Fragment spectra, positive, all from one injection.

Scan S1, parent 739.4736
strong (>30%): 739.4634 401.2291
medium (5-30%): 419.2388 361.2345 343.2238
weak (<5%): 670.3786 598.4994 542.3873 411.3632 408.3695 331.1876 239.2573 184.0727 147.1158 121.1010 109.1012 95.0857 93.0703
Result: Formula candidates: C39H67N2O11+ (86% of fragment height). RT = 8.2 min

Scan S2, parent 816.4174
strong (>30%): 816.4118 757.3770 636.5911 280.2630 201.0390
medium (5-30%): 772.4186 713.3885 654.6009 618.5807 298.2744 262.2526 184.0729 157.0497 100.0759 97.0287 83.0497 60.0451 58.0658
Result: By mass alone: 100.0759 C5H10NO+, 97.0287 C5H5O2+, 83.0497 C5H7O+, 60.0451 C2H6NO+, 58.0658 C3H8N+. RT = 8.3 min

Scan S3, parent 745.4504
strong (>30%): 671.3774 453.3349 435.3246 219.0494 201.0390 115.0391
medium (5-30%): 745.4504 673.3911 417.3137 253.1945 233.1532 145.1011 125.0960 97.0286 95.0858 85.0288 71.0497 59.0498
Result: By mass alone: 145.1011 C11H13+, 115.0391 C5H7O3+, 97.0286 C5H5O2+, 95.0858 C7H11+, 85.0288 C4H5O2+, 71.0497 C4H7O+, 59.0498 C3H7O+. Formula candidates: C42H65O11+ (96% of fragment height); C35H70O14P+ (100% of fragment height). RT = 8.3 min

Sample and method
Organism or sample type: Tilia americana
MS platform: Orbitrap Fusion
Study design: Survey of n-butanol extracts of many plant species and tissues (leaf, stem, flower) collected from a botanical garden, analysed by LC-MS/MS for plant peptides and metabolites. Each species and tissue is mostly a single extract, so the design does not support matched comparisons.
Sample metadata: material: flower; setting: botanical garden, adult live plants
Dataset: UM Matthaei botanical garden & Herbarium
Tags: Plant peptides
